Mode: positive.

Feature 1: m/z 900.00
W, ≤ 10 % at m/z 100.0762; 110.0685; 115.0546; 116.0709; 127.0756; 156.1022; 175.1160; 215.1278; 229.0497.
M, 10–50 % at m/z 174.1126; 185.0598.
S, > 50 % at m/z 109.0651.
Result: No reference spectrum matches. No confident formula. Small ions: 174.1126 C8H16NO3+, 156.1022 C8H14NO2+, 127.0756 C7H11O2+, 109.0651 C7H9O+. tR 443 s.

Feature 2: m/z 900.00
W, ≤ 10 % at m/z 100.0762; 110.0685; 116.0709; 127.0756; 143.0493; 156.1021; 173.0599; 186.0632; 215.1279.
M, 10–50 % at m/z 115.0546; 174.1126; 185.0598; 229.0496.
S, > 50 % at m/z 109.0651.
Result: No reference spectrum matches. No confident formula. Small ions: 174.1126 C8H16NO3+, 156.1021 C8H14NO2+, 127.0756 C7H11O2+, 115.0546 C9H7+, 109.0651 C7H9O+. tR 443 s.

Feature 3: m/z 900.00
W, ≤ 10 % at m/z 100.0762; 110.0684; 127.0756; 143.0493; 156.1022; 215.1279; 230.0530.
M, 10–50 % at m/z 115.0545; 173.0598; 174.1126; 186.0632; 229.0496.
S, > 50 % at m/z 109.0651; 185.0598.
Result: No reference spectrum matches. No confident formula. Small ions: 174.1126 C8H16NO3+, 156.1022 C8H14NO2+, 127.0756 C7H11O2+, 115.0545 C9H7+, 109.0651 C7H9O+. tR 444 s.

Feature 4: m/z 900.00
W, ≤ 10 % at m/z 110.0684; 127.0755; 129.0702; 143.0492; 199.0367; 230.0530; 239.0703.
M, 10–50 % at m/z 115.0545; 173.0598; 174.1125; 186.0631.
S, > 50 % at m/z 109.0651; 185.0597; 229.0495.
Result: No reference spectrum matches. No confident formula. Small ions: 174.1125 C8H16NO3+, 115.0545 C9H7+, 109.0651 C7H9O+. tR 444 s.

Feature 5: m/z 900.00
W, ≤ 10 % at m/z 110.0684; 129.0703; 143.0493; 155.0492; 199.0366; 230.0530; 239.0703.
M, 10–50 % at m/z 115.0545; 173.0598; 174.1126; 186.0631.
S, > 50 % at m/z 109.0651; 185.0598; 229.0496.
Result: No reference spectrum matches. No confident formula. Small ions: 174.1126 C8H16NO3+, 115.0545 C9H7+, 109.0651 C7H9O+. tR 445 s.

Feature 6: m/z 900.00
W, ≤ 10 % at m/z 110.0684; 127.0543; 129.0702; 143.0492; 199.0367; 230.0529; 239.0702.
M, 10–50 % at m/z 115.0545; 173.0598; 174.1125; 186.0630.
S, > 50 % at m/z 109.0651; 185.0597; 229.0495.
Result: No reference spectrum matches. No confident formula. Small ions: 174.1125 C8H16NO3+, 115.0545 C9H7+, 109.0651 C7H9O+. tR 445 s.

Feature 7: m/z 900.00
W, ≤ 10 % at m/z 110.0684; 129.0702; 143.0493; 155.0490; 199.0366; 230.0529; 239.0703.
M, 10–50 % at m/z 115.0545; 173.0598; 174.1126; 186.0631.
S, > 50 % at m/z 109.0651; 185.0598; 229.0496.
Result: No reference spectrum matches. No confident formula. Small ions: 174.1126 C8H16NO3+, 115.0545 C9H7+, 109.0651 C7H9O+. tR 446 s.

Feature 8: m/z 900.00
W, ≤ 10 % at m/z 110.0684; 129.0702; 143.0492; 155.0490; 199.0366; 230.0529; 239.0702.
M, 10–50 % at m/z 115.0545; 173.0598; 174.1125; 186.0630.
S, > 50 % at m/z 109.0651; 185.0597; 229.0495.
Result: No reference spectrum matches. No confident formula. Small ions: 174.1125 C8H16NO3+, 115.0545 C9H7+, 109.0651 C7H9O+. tR 446 s.

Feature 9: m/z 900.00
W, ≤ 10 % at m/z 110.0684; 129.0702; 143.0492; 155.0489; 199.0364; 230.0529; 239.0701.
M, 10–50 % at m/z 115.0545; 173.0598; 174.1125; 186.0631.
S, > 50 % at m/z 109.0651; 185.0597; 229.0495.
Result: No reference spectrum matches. No confident formula. Small ions: 174.1125 C8H16NO3+, 115.0545 C9H7+, 109.0651 C7H9O+. tR 447 s.

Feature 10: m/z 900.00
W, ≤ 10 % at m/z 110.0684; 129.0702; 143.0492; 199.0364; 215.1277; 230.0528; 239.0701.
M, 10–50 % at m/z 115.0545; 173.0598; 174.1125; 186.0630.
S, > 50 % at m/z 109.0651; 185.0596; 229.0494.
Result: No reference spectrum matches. No confident formula. Small ions: 174.1125 C8H16NO3+, 115.0545 C9H7+, 109.0651 C7H9O+. tR 447 s.

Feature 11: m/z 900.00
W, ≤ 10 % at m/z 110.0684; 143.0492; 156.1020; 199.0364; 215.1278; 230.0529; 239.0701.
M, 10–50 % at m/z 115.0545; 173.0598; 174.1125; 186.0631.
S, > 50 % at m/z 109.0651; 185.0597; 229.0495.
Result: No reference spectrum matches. No confident formula. Small ions: 174.1125 C8H16NO3+, 115.0545 C9H7+, 109.0651 C7H9O+. tR 447 s.

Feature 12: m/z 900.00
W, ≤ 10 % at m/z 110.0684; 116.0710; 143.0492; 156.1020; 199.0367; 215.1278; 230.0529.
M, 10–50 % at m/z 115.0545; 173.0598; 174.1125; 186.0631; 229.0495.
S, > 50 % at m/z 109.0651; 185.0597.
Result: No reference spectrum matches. No confident formula. Small ions: 174.1125 C8H16NO3+, 115.0545 C9H7+, 109.0651 C7H9O+. tR 448 s.

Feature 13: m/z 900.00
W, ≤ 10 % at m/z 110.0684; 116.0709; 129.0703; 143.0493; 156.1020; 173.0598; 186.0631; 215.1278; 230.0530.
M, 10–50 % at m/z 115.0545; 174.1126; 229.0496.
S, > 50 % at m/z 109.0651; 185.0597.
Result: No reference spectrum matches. No confident formula. Small ions: 174.1126 C8H16NO3+, 115.0545 C9H7+, 109.0651 C7H9O+. tR 448 s.

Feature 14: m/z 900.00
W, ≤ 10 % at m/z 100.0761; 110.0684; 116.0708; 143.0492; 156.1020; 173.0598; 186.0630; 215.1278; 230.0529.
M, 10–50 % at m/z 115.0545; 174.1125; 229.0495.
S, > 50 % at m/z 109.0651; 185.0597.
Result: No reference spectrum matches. No confident formula. Small ions: 174.1125 C8H16NO3+, 115.0545 C9H7+, 109.0651 C7H9O+. tR 449 s.

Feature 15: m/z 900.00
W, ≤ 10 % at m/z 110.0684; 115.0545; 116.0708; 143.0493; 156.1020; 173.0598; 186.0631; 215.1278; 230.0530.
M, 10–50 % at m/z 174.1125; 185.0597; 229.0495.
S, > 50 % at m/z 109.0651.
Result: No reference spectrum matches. No confident formula. Small ions: 174.1125 C8H16NO3+, 115.0545 C9H7+, 109.0651 C7H9O+. tR 449 s.

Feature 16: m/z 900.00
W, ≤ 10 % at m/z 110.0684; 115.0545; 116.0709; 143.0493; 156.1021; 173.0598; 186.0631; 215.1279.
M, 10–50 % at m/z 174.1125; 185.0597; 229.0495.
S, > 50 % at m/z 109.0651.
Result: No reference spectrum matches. No confident formula. Small ions: 174.1125 C8H16NO3+, 115.0545 C9H7+, 109.0651 C7H9O+. tR 450 s.

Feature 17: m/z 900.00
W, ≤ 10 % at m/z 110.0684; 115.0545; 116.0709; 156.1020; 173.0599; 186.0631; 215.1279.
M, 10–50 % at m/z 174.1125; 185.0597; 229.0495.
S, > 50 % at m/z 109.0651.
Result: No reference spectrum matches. No confident formula. Small ions: 174.1125 C8H16NO3+, 115.0545 C9H7+, 109.0651 C7H9O+. tR 450 s.

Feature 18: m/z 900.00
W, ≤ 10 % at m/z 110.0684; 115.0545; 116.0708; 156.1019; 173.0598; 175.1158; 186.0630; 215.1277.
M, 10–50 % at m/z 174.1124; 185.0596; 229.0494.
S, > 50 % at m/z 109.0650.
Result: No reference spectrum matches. No confident formula. Small ions: 174.1124 C8H16NO3+, 115.0545 C9H7+, 109.0650 C7H9O+. tR 451 s.

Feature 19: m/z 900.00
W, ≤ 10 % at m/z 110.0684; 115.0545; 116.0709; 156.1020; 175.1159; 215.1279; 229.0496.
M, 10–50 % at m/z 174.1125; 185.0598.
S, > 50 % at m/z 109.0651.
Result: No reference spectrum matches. No confident formula. Small ions: 174.1125 C8H16NO3+, 109.0651 C7H9O+. tR 451 s.

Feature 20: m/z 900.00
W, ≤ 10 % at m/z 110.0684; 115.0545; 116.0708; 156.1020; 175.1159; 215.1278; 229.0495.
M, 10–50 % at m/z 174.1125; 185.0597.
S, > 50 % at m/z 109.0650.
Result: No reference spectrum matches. No confident formula. Small ions: 174.1125 C8H16NO3+, 109.0650 C7H9O+. tR 452 s.

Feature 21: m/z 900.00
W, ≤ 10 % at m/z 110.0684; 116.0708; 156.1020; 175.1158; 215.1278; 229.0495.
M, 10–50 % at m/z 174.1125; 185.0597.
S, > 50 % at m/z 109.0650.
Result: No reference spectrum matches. No confident formula. Small ions: 174.1125 C8H16NO3+, 109.0650 C7H9O+. tR 452 s.

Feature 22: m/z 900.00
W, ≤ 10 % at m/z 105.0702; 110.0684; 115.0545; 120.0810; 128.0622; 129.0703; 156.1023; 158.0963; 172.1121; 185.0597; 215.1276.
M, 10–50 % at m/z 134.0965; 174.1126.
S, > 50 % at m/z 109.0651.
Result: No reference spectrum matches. No confident formula. Small ions: 174.1126 C8H16NO3+, 172.1121 C12H14N+, 158.0963 C11H12N+, 134.0965 C9H12N+, 120.0810 C8H10N+, 115.0545 C9H7+, 109.0651 C7H9O+, 105.0702 C8H9+. tR 453 s.

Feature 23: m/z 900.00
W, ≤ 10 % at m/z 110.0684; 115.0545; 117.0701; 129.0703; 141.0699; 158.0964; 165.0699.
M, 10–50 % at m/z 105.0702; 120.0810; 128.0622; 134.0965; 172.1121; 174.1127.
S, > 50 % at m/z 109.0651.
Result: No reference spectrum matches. No confident formula. Small ions: 174.1127 C8H16NO3+, 172.1121 C12H14N+, 158.0964 C11H12N+, 141.0699 C11H9+, 134.0965 C9H12N+, 129.0703 C10H9+, 120.0810 C8H10N+, 117.0701 C9H9+, 115.0545 C9H7+, 109.0651 C7H9O+, 105.0702 C8H9+. tR 454 s.

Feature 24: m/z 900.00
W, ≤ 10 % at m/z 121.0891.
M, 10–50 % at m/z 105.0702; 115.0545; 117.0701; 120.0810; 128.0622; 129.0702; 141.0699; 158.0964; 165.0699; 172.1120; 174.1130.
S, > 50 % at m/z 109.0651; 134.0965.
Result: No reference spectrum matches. No confident formula. Small ions: 174.1130 C8H16NO3+, 172.1120 C12H14N+, 158.0964 C11H12N+, 141.0699 C11H9+, 134.0965 C9H12N+, 129.0702 C10H9+, 120.0810 C8H10N+, 117.0701 C9H9+, 115.0545 C9H7+, 109.0651 C7H9O+, 105.0702 C8H9+. Commonly read as 120.0810 (phenylalanine immonium), though other structures fit. tR 454 s.

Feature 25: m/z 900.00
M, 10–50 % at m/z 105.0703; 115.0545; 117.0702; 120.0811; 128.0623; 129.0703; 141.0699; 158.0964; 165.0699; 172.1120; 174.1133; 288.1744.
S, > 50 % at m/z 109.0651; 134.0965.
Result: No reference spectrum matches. No confident formula. Small ions: 172.1120 C12H14N+, 158.0964 C11H12N+, 141.0699 C11H9+, 134.0965 C9H12N+, 129.0703 C10H9+, 120.0811 C8H10N+, 117.0702 C9H9+, 115.0545 C9H7+, 109.0651 C7H9O+, 105.0703 C8H9+. Commonly read as 120.0811 (phenylalanine immonium), though other structures fit. tR 455 s.

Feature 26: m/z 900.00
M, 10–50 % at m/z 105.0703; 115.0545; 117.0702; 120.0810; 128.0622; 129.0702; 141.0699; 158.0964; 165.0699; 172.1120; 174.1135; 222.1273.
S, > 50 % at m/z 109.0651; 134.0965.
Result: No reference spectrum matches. No confident formula. Small ions: 172.1120 C12H14N+, 158.0964 C11H12N+, 141.0699 C11H9+, 134.0965 C9H12N+, 129.0702 C10H9+, 120.0810 C8H10N+, 117.0702 C9H9+, 115.0545 C9H7+, 109.0651 C7H9O+, 105.0703 C8H9+. Commonly read as 120.0810 (phenylalanine immonium), though other structures fit. tR 455 s.

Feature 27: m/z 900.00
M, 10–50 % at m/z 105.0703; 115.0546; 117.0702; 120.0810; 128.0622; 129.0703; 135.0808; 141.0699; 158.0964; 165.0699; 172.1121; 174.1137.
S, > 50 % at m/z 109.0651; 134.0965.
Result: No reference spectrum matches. No confident formula. Small ions: 172.1121 C12H14N+, 158.0964 C11H12N+, 141.0699 C11H9+, 135.0808 C9H11O+, 134.0965 C9H12N+, 129.0703 C10H9+, 120.0810 C8H10N+, 117.0702 C9H9+, 115.0546 C9H7+, 109.0651 C7H9O+, 105.0703 C8H9+. Commonly read as 120.0810 (phenylalanine immonium), though other structures fit. tR 456 s.

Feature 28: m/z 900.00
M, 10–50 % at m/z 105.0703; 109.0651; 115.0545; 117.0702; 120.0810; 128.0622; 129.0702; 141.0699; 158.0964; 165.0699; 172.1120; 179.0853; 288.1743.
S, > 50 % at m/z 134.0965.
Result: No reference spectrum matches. No confident formula. Small ions: 172.1120 C12H14N+, 158.0964 C11H12N+, 141.0699 C11H9+, 134.0965 C9H12N+, 129.0702 C10H9+, 120.0810 C8H10N+, 117.0702 C9H9+, 115.0545 C9H7+, 109.0651 C7H9O+, 105.0703 C8H9+. Commonly read as 120.0810 (phenylalanine immonium), though other structures fit. tR 456 s.

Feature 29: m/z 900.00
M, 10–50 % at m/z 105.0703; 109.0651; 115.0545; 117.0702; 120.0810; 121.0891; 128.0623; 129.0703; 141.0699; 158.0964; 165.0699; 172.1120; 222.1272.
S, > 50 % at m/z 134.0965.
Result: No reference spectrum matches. No confident formula. Small ions: 172.1120 C12H14N+, 158.0964 C11H12N+, 141.0699 C11H9+, 134.0965 C9H12N+, 129.0703 C10H9+, 120.0810 C8H10N+, 117.0702 C9H9+, 115.0545 C9H7+, 109.0651 C7H9O+, 105.0703 C8H9+. Commonly read as 120.0810 (phenylalanine immonium), though other structures fit. tR 457 s.

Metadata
Mass spectrometer: Q Exactive HF
Study design: A mixture of known natural products was analysed to compare data-dependent MS/MS acquisition with all-ion fragmentation on the same instrument. The runs differ only in acquisition mode.
Preparation in this study: Mixture of known natural product standards analysed on a Q Exactive HF with DDA MS/MS or all-ion fragmentation.
Material: mixture of known natural products
Run type: standard
Method: all ion fragmentation (AIF), Q Exactive HF
Title: DDA MS/MS and AIF of a mixture of known Natural Products.
Keywords: DDA, AIF, Natural Products
Repository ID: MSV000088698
